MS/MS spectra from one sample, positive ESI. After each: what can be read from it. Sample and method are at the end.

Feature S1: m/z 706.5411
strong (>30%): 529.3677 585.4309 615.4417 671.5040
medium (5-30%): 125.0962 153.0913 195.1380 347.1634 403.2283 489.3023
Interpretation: Ion formula probably C45H72NO5+. Some main peaks are unassigned, so the spectrum may be mixed. RT 14.6 min.

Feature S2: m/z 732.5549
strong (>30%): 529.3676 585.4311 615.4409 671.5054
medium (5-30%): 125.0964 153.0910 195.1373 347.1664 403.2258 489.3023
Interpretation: Tentative formulas, best first: C47H74NO5+ (score 0.14, explains 97%). Small ions: 125.0964 C8H13O+. RT 14.7 min.

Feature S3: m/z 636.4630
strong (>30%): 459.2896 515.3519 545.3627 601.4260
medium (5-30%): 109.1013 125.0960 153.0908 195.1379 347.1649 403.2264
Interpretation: Ion C40H62NO5+, likely [M+NH4]+ of C40H58O5; structure open. Some main peaks are unassigned, so the spectrum may be mixed. RT 14.7 min.

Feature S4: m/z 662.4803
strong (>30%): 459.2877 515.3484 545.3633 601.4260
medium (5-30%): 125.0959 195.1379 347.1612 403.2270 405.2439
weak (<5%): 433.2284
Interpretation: Ion formula probably C42H64NO5+. RT 14.7 min.
Peaks:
- m/z 125.0959 C8H13O+
- m/z 195.1379 C12H19O2+
- m/z 403.2270 C27H31O3+
- m/z 405.2439 C27H33O3+
- m/z 459.2877 C31H39O3+
- m/z 545.3633 C36H49O4+ loss of C6H15NO
- m/z 601.4260 C40H57O4+ loss of C2H7NO

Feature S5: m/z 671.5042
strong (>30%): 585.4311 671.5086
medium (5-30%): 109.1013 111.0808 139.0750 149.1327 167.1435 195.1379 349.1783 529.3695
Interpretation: Tentative formulas, best first: C45H67O4+ (score 0.21, explains 97%). Small ions: 167.1435 C11H19O+, 149.1327 C11H17+, 111.0808 C7H11O+, 109.1013 C8H13+. RT 14.7 min.

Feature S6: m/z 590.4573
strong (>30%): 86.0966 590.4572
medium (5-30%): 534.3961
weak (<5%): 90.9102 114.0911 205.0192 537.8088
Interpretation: Tentative formulas, best first: C39H60NO3+ (score 0.45, explains 74%). Losses from the precursor: C4H8 to 534.3961. Small ions: 86.0966 C5H12N+. Commonly read as 86.0966 (leucine or isoleucine immonium), though other structures fit. RT 14.7 min.

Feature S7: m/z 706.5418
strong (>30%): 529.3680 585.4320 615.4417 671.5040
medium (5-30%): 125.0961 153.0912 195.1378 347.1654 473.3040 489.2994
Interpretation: Ion formula probably C45H72NO5+. Some main peaks are unassigned, so the spectrum may be mixed. RT 14.7 min.

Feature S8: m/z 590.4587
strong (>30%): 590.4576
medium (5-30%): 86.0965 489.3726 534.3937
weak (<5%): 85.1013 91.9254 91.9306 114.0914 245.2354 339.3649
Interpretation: Tentative formulas, best first: C39H60NO3+ (score 0.16, explains 71%). Losses from the precursor: C4H8 to 534.3937. Small ions: 86.0965 C5H12N+, 85.1013 C6H13+. Commonly read as 86.0965 (leucine or isoleucine immonium), though other structures fit. RT 14.8 min.

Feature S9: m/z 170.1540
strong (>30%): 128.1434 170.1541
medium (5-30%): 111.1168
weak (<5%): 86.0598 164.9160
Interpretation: Ion C10H20NO+, likely [M+H]+ of C10H19NO; structure open. RT 14.8 min.
Peaks:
- m/z 111.1168 C8H15+ loss of C2H5NO
- m/z 128.1434 C8H18N+ loss of C2H2O
- m/z 170.1541 C10H20NO+ precursor

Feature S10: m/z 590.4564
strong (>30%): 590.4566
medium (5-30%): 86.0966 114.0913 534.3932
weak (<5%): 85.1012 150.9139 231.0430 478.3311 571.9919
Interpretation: Tentative formulas, best first: C39H60NO3+ (score 0.42, explains 85%); C32H65NO6P+ (score 0.27, explains 85%). Losses from the precursor: C4H8 to 534.3932. Small ions: 86.0966 C5H12N+, 85.1012 C6H13+. Commonly read as 86.0966 (leucine or isoleucine immonium), though other structures fit. RT 14.8 min.

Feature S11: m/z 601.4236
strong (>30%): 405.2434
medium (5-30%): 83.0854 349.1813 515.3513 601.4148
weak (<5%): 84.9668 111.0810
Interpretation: Ion formula probably C40H57O4+. A better scan would help confirm this. RT 14.9 min.
Peaks:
- m/z 83.0854 C6H11+
- m/z 111.0810 C7H11O+
- m/z 349.1813 C23H25O3+
- m/z 405.2434 C27H33O3+ loss of C13H24O
- m/z 515.3513 C35H47O3+ loss of C5H10O

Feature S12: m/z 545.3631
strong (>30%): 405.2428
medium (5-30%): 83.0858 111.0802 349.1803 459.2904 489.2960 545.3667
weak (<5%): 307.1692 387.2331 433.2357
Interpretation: Tentative formulas, best first: C36H49O4+ (score 0.42, explains 87%). Small ions: 83.0858 C6H11+. RT 14.9 min.

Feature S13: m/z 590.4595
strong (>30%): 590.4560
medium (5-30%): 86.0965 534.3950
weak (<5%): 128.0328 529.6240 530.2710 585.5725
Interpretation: The ion is C30H65NNaO8+. Another ion of the same compound would help confirm this. RT 14.9 min.

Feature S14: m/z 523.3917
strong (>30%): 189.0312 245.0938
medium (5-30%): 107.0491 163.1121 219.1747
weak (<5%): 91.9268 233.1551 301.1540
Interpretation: Tentative formulas, best first: C31H56O4P+ (score 0.87, explains 90%). The first would be C31H55O4P as [M+H]+. If C31H56O4P+: peaks explained: 245.0938 C11H18O4P+, 219.1747 C15H23O+, 189.0312 C7H10O4P+, 163.1121 C11H15O+, 107.0491 C7H7O+. RT 14.9 min.

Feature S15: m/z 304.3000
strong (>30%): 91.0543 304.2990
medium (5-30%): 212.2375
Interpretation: [M]+ of C21H38N; probably Benzododecinium, CCCCCCCCCCCC[N+](C)(C)Cc1ccccc1 or a near isomer. Class: Benzene and substituted derivatives. RT 15.0 min.
Peaks:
- m/z 91.0543 C7H7+
- m/z 212.2375 C14H30N+ loss of C7H8
- m/z 304.2990 C21H38N+ precursor
Structure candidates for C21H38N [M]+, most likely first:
- Benzododecinium, CCCCCCCCCCCC[N+](C)(C)Cc1ccccc1 (0.77)
- other (0.23)

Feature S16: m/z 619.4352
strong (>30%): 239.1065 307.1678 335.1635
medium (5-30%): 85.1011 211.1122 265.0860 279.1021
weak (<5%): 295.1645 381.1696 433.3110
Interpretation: Ion C40H59O5+, likely [M+H]+ of C40H58O5; structure open. RT 15.3 min.
Peaks:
- m/z 85.1011 C6H13+
- m/z 211.1122 C15H15O+
- m/z 239.1065 C16H15O2+
- m/z 265.0860 C17H13O3+
- m/z 279.1021 C18H15O3+
- m/z 307.1678 C21H23O2+
- m/z 335.1635 C22H23O3+
- m/z 381.1696 C23H25O5+
- m/z 433.3110 C30H41O2+ loss of C10H18O3

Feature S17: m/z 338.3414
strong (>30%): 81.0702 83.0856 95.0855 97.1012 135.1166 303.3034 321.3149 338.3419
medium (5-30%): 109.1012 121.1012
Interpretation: Ion C22H44NO+, likely [M+H]+ of C22H43NO; structure open. Class: Fatty Acyls. RT 15.4 min.
Peaks:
- m/z 81.0702 C6H9+
- m/z 83.0856 C6H11+
- m/z 95.0855 C7H11+
- m/z 97.1012 C7H13+
- m/z 109.1012 C8H13+
- m/z 121.1012 C9H13+
- m/z 135.1166 C10H15+
- m/z 303.3034 C22H39+ loss of H2O + NH3
- m/z 321.3149 C22H41O+ loss of NH3
- m/z 338.3419 C22H44NO+ precursor

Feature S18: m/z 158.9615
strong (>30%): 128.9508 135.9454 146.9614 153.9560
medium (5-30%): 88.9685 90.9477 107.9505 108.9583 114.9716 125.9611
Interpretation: Likely inorganic or metal-containing ion. RT 15.5 min.

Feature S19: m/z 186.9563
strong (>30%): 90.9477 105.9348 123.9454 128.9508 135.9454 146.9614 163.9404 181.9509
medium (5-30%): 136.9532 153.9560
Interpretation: Likely inorganic or metal-containing ion. RT 15.5 min.

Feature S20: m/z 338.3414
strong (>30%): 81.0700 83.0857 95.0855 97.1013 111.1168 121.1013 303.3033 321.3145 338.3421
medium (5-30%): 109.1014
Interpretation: Ion C22H44NO+, likely [M+H]+ of C22H43NO; structure open. Class: Fatty Acyls. RT 15.5 min.
Peaks:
- m/z 81.0700 C6H9+
- m/z 83.0857 C6H11+
- m/z 95.0855 C7H11+
- m/z 97.1013 C7H13+
- m/z 109.1014 C8H13+
- m/z 111.1168 C8H15+
- m/z 121.1013 C9H13+
- m/z 303.3033 C22H39+ loss of H2O + NH3
- m/z 321.3145 C22H41O+ loss of NH3
- m/z 338.3421 C22H44NO+ precursor

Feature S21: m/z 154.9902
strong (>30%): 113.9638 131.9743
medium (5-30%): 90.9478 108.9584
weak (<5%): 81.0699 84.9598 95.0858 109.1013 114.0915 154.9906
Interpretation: Probably not a sample metabolite as such: iron adduct ion, FeC4H7N2O+. RT 15.6 min.

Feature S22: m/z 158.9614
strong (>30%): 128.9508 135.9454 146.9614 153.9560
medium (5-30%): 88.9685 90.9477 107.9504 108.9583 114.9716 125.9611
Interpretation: Likely inorganic or metal-containing ion. RT 15.6 min.

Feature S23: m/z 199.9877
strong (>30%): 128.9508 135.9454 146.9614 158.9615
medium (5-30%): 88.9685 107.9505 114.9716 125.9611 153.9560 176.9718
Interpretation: Likely inorganic or metal-containing ion. RT 15.6 min.

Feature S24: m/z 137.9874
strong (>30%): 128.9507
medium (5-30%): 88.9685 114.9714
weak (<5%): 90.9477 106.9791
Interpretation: Likely inorganic or metal-containing ion. RT 15.6 min.

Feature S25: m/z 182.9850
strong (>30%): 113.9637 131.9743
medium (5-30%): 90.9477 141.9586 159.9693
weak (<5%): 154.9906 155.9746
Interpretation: Likely inorganic or metal-containing ion. RT 15.6 min.

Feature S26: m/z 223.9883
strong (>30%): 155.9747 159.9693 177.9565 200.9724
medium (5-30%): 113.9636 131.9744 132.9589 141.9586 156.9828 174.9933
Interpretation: Likely inorganic or metal-containing ion. RT 15.6 min.

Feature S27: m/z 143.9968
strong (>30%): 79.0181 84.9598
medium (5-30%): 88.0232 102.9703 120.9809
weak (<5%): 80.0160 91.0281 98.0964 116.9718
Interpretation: Probably not a sample metabolite as such: calcium adduct ion, CaC3H6NO3+. RT 15.6 min.

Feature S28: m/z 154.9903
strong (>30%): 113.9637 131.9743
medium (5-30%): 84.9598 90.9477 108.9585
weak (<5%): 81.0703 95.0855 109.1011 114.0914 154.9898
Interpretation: Probably not a sample metabolite as such: iron adduct ion, FeC4H7N2O+. RT 15.6 min.

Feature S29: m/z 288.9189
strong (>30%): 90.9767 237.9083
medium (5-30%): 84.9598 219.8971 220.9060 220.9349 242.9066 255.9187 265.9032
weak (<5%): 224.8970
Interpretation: Likely inorganic or metal-containing ion. RT 15.6 min.

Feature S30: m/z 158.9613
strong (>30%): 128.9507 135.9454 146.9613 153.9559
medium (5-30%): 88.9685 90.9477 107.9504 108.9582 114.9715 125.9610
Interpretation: Likely inorganic or metal-containing ion. RT 15.7 min.

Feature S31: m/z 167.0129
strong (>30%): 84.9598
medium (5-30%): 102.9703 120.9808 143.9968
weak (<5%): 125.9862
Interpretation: Likely inorganic or metal-containing ion. RT 15.7 min.

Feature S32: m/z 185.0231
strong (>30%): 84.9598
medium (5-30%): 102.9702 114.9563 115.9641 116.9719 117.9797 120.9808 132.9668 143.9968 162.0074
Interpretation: Likely inorganic or metal-containing ion. RT 15.7 min.

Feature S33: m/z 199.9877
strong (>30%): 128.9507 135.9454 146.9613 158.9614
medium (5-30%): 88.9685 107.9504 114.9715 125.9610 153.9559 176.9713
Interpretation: Likely inorganic or metal-containing ion. RT 15.7 min.

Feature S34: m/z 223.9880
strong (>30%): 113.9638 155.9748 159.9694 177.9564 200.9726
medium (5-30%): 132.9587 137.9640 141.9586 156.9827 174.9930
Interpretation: Likely inorganic or metal-containing ion. RT 15.7 min.
